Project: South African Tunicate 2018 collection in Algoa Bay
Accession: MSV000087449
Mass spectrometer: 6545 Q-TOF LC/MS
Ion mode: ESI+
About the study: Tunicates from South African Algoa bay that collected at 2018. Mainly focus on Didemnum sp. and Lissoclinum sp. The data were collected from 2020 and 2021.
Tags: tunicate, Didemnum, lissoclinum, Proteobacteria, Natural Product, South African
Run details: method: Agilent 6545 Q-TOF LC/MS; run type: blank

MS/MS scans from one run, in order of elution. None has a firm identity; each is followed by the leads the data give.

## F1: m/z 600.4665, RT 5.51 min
m/z 57.070, intensità 100 (C4H9+); m/z 58.073, intensità 14; m/z 71.084, intensità 22; m/z 73.028, intensità 28 (C3H5O2+); m/z 74.065, intensità 7;
m/z 87.044, intensità 22 (C4H7O2+); m/z 89.059, intensità 26 (C4H9O2+); m/z 133.085, intensità 7; m/z 142.937, intensità 12; m/z 177.125, intensità 9;
m/z 391.279, intensità 8; m/z 456.337, intensità 3
Result: [M+NH4]+ of C30H62O10; probably Polidocanol, CCCCCCCCCCCCOCCOCCOCCOCCOCCOCCOCCOCCOCCO or a near isomer.
Possible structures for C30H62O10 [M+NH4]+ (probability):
Polidocanol, CCCCCCCCCCCCOCCOCCOCCOCCOCCOCCOCCOCCOCCO (0.38)
other (0.62)

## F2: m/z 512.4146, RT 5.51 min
m/z 57.070, intensità 24 (C4H9+); m/z 69.071, intensità 13 (C5H9+); m/z 73.065, intensità 31 (C4H9O+); m/z 85.101, intensità 46 (C6H13+); m/z 87.044, intensità 17 (C4H7O2+);
m/z 89.059, intensità 56 (C4H9O2+); m/z 133.085, intensità 100 (C6H13O3+); m/z 177.111, intensità 38; m/z 199.122, intensità 25; m/z 221.136, intensità 23;
m/z 223.155, intensità 5; m/z 239.148, intensità 14 (C10H23O6+); m/z 301.276, intensità 7; m/z 307.150, intensità 14; m/z 313.217, intensità 8;
m/z 327.198, intensità 40; m/z 333.844, intensità 7; m/z 407.337, intensità 7 (C22H47O6+); m/z 466.812, intensità 10; m/z 483.416, intensità 2;
m/z 495.390, intensità 11 (C26H55O8+ (loss of NH3)); m/z 496.405, intensità 5; m/z 512.412, intensità 4 (precursor)
Result: Tentatively Dodecylheptaglycol, CCCCCCCCCCCCOCCOCCOCCOCCOCCOCCOCCO or a related isomer (C26H54O8, [M+NH4]+).
Possible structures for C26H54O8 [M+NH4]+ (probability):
Dodecylheptaglycol, CCCCCCCCCCCCOCCOCCOCCOCCOCCOCCOCCO (0.58)
CCCCCCOCCOCCOCCOCCOCCOCCOCCOCCCCCC (0.03)
other (0.39)

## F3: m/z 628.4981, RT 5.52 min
m/z 55.056, intensità 11; m/z 57.070, intensità 40 (C4H9+); m/z 58.041, intensità 3; m/z 71.075, intensità 16; m/z 71.086, intensità 27 (C5H11+);
m/z 87.044, intensità 5 (C4H7O2+); m/z 89.059, intensità 100 (C4H9O2+); m/z 99.114, intensità 11; m/z 117.092, intensità 10 (C6H13O2+); m/z 133.083, intensità 18;
m/z 173.133, intensità 10 (C13H17+); m/z 199.135, intensità 9; m/z 271.190, intensità 11 (C15H27O4+); m/z 325.192, intensità 4; m/z 335.130, intensità 3;
m/z 344.358, intensità 8; m/z 549.149, intensità 9; m/z 612.554, intensità 7
Result: Tentatively CCCCCCCCCCCCCCOCCOCCOCCOCCOCCOCCOCCOCCOCCO or a related isomer (C32H66O10, [M+NH4]+). Likely class: Organooxygen compounds.
Possible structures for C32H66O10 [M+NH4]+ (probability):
CCCCCCCCCCCCCCOCCOCCOCCOCCOCCOCCOCCOCCOCCO (0.50)
CCCCCCCCCCCCOCCCCOCCOCCOCCOCCOCCOCCOCCOCCO (0.03)
other (0.47)

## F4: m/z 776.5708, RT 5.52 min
m/z 57.069, intensità 17 (C4H9+); m/z 71.087, intensità 18; m/z 73.066, intensità 8 (C4H9O+); m/z 85.100, intensità 17; m/z 89.039, intensità 22 (C7H5+);
m/z 89.059, intensità 100 (C4H9O2+); m/z 91.064, intensità 20; m/z 109.063, intensità 10; m/z 133.085, intensità 29 (C6H13O3+); m/z 147.121, intensità 6;
m/z 175.094, intensità 10; m/z 301.106, intensità 9 (C17H17O5+); m/z 312.809, intensità 5; m/z 367.777, intensità 3
Result: [M+NH4]+ of C38H78O14; probably CCCCCCCCCCCCOCCOCCOCCOCCOCCOCCOCCOCCOCCOCCOCCOCCOCCO or a near isomer.
Possible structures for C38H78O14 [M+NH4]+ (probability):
CCCCCCCCCCCCOCCOCCOCCOCCOCCOCCOCCOCCOCCOCCOCCOCCOCCO (0.72)
other (0.28)

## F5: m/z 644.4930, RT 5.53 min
m/z 71.085, intensità 48 (C5H11+); m/z 73.064, intensità 20 (C4H9O+); m/z 85.101, intensità 17 (C6H13+); m/z 89.059, intensità 100 (C4H9O2+); m/z 97.102, intensità 40 (C7H13+);
m/z 99.115, intensità 5; m/z 113.136, intensità 7; m/z 117.090, intensità 80 (C6H13O2+); m/z 133.085, intensità 75; m/z 175.095, intensità 27;
m/z 177.111, intensità 48 (C8H17O4+); m/z 179.113, intensità 30; m/z 206.993, intensità 20; m/z 257.242, intensità 63; m/z 296.195, intensità 8;
m/z 301.270, intensità 7; m/z 302.285, intensità 8 (C21H36N+); m/z 302.303, intensità 2; m/z 308.154, intensità 14; m/z 443.285, intensità 44 (C20H43O10+);
m/z 452.360, intensità 14 (C23H50NO7+); m/z 459.283, intensità 36; m/z 501.007, intensità 4; m/z 508.257, intensità 21; m/z 557.024, intensità 5;
m/z 627.472, intensità 39; m/z 630.466, intensità 11; m/z 644.492, intensità 55 (precursor)
Result: Tentatively CCCCCCCCCCCCOCCOCCOCCOCCOCCOCCOCCOCCOCCOCCO or a related isomer (C32H66O11, [M+NH4]+). Likely class: Organooxygen compounds.
Possible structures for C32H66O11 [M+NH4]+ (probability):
CCCCCCCCCCCCOCCOCCOCCOCCOCCOCCOCCOCCOCCOCCO (0.69)
other (0.31)

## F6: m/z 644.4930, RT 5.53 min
m/z 57.071, intensità 12; m/z 60.044, intensità 46; m/z 69.070, intensità 41 (C5H9+); m/z 71.085, intensità 16 (C5H11+); m/z 73.064, intensità 100 (C4H9O+);
m/z 80.055, intensità 14; m/z 89.060, intensità 89 (C4H9O2+); m/z 89.074, intensità 18; m/z 90.063, intensità 13; m/z 101.060, intensità 31 (C5H9O2+);
m/z 133.085, intensità 80; m/z 202.127, intensità 11; m/z 333.184, intensità 12; m/z 333.210, intensità 3; m/z 473.298, intensità 13;
m/z 528.397, intensità 16; m/z 595.593, intensità 5
Result: Tentative composition C32H70NO11+.

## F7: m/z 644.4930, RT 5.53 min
m/z 57.070, intensità 100 (C4H9+); m/z 69.069, intensità 14 (C5H9+); m/z 71.085, intensità 33 (C5H11+); m/z 73.066, intensità 7; m/z 89.059, intensità 60 (C4H9O2+);
m/z 143.083, intensità 23; m/z 273.106, intensità 13; m/z 295.090, intensità 8; m/z 523.352, intensità 5
Result: Tentative composition C32H70NO11+.
Possible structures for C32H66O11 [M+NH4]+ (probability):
CCCCCCCCCCCCOCCOCCOCCOCCOCCOCCOCCOCCOCCOCCO (0.43)
other (0.57)

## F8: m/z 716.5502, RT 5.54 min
m/z 87.043, intensità 17 (C4H7O2+); m/z 89.060, intensità 100 (C4H9O2+); m/z 99.116, intensità 14; m/z 133.084, intensità 29; m/z 177.111, intensità 46 (C8H17O4+);
m/z 197.224, intensità 19; m/z 221.140, intensità 8; m/z 243.150, intensità 18; m/z 265.164, intensità 17 (C12H25O6+); m/z 286.280, intensità 9;
m/z 309.188, intensità 5; m/z 329.307, intensità 10 (C23H39N+•); m/z 353.223, intensità 4; m/z 504.311, intensità 9; m/z 590.869, intensità 5;
m/z 681.479, intensità 6; m/z 682.339, intensità 7; m/z 699.524, intensità 18 (C36H75O12+ (loss of NH3)); m/z 700.521, intensità 6 (C35H74NO12+ (loss of CH4)); m/z 701.514, intensità 5;
m/z 702.527, intensità 7; m/z 716.554, intensità 40 (precursor)
Result: Ion C36H78NO12+, likely [M+NH4]+ of C36H74O12; structure open.
Possible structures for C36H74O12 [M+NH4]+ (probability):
CCCCCCCCCCCCCCOCCOCCOCCOCCOCCOCCOCCOCCOCCOCCOCCO (0.15)
other (0.85)
